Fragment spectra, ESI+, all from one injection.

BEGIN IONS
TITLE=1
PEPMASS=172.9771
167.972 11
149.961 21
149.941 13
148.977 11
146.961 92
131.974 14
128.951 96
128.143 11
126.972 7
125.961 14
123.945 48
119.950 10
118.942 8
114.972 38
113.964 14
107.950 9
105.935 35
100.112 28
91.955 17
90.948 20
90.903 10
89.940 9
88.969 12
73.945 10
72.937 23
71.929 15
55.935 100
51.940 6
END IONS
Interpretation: Reads as inorganic or metal-containing ion. tR 1.1 min.

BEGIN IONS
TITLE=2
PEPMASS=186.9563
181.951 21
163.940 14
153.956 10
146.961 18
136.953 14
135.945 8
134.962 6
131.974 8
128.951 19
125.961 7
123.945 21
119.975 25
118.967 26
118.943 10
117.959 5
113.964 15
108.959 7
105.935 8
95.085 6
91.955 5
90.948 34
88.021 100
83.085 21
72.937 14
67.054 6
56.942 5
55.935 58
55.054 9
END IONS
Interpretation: Reads as inorganic or metal-containing ion. tR 1.1 min.

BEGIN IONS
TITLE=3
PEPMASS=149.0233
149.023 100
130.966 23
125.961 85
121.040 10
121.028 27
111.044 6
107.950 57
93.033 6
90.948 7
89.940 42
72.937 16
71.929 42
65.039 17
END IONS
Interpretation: Reads as inorganic or metal-containing ion. tR 1.1 min.

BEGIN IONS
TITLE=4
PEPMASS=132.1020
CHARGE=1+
113.963 10
108.958 4
90.948 20
86.096 100 C5H12N+
72.937 44
END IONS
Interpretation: [M+H]+ of C6H13NO2; a weak lead is Isoleucine, CCC(C)C(N)C(=O)O or something close to it. Class: Carboxylic acids and derivatives. tR 1.2 min.
Candidates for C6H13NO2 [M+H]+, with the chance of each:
Isoleucine, CCC(C)C(N)C(=O)O, p=61%
Leucine, CC(C)CC(N)C(=O)O, p=6%
none of these, p=33%

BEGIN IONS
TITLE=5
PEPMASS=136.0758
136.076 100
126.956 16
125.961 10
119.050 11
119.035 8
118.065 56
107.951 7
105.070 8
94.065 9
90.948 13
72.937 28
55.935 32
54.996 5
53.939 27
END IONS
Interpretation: Composition C8H10NO+; not identified further. tR 1.2 min.

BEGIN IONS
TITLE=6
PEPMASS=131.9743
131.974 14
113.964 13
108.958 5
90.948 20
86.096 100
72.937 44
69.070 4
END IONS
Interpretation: Likely iron adduct ion: FeC2H6NO2+. tR 1.2 min.

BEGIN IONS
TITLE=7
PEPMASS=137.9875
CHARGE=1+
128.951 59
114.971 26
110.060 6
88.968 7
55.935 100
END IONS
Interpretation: Reads as inorganic or metal-containing ion. tR 1.3 min.

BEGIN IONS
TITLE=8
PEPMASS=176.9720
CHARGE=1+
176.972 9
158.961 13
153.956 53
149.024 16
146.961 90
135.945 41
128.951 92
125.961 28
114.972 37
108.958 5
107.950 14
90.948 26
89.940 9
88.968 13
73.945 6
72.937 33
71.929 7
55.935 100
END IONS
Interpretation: Reads as inorganic or metal-containing ion. tR 1.3 min.

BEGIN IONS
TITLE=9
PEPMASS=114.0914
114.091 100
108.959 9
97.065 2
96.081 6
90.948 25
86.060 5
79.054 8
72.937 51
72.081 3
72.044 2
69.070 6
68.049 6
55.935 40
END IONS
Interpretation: C6H12NO+; most likely C6H11NO as [M+H]+. No structure assigned. Much of the strong signal is not assigned to this ion. tR 1.3 min.

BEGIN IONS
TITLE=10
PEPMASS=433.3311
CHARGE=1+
391.819 8
149.023 71 C8H5O3+
121.029 9 C7H5O2+
85.101 86 C6H13+
83.068 7
71.086 100 C5H11+
66.953 6
57.070 52 C4H9+
END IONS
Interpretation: C27H45O4+; most likely C27H44O4 as [M+H]+. No structure assigned. Class: Benzene and substituted derivatives. tR 1.3 min.
Candidates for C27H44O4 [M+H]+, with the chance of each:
CC(C)CCCCCCCOC(=O)c1ccccc1C(=O)OCCCCCCC(C)C, p=14%
2-O-decyl 1-O-nonyl benzene-1,2-dicarboxylate, CCCCCCCCCCOC(=O)c1ccccc1C(=O)OCCCCCCCCC, p=9%
none of these, p=77%

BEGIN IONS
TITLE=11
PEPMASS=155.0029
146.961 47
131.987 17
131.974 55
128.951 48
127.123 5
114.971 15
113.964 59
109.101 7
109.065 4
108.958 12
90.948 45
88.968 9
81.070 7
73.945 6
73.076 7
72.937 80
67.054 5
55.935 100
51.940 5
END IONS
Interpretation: Reads as inorganic or metal-containing ion. tR 1.4 min.

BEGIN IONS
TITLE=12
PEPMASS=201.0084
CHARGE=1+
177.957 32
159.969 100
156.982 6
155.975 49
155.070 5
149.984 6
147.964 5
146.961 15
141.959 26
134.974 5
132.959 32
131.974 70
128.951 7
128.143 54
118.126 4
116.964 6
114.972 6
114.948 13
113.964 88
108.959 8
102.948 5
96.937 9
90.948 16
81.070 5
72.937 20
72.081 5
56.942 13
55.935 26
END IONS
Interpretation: Reads as inorganic or metal-containing ion. tR 1.4 min.

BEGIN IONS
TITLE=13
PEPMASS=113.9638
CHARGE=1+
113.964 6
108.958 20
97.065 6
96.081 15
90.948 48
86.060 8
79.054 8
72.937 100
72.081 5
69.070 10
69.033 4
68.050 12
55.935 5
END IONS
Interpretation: Likely iron adduct ion: FeC2H4NO+. tR 1.4 min.

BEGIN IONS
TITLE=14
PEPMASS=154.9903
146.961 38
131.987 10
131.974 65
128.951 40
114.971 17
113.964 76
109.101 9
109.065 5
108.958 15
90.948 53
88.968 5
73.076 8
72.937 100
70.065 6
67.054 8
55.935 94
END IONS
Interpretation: Reads as inorganic or metal-containing ion. tR 1.5 min.

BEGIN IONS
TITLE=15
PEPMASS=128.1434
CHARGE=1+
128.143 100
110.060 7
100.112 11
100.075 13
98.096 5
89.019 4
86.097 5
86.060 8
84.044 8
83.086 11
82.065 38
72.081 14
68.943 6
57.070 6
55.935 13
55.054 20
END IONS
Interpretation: Ion formula probably C8H18N+. tR 1.5 min.

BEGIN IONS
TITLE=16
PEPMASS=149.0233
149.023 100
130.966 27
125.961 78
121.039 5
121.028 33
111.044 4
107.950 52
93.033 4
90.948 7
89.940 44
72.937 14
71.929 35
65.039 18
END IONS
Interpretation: Reads as inorganic or metal-containing ion. tR 1.5 min.

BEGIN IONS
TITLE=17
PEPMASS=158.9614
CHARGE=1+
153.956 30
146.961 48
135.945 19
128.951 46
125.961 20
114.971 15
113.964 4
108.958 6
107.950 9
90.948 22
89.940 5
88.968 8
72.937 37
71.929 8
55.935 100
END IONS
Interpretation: Reads as inorganic or metal-containing ion. tR 1.5 min.

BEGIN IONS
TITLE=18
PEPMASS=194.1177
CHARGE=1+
194.118 100 C11H16NO2+ precursor
179.139 4
170.973 8
149.059 18 C9H9O2+
142.978 7
135.044 84 C8H7O2+
120.081 9 C8H10N+
107.049 17 C7H7O+
91.067 6
82.933 4
81.045 4
58.065 22 C3H8N+
END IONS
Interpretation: [M]+ of C11H16NO2; best candidate, uncertain: (4-carboxyphenyl)methyl-trimethylazanium, C[N+](C)(C)Cc1ccc(C(=O)O)cc1. tR 1.6 min.
Candidates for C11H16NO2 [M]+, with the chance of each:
(4-carboxyphenyl)methyl-trimethylazanium, C[N+](C)(C)Cc1ccc(C(=O)O)cc1, p=54%
(3-carboxyphenyl)methyl-trimethylazanium, C[N+](C)(C)Cc1cccc(C(=O)O)c1, p=6%
none of these, p=40%

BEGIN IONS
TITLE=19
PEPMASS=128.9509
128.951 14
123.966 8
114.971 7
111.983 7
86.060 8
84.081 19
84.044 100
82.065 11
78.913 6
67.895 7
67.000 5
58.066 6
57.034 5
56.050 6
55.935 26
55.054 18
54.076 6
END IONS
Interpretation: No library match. No confident formula. tR 1.6 min.

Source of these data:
Mass spectrometer: Q Exactive
Run type: blank
Dataset: BAAT knockout mouse metabolome
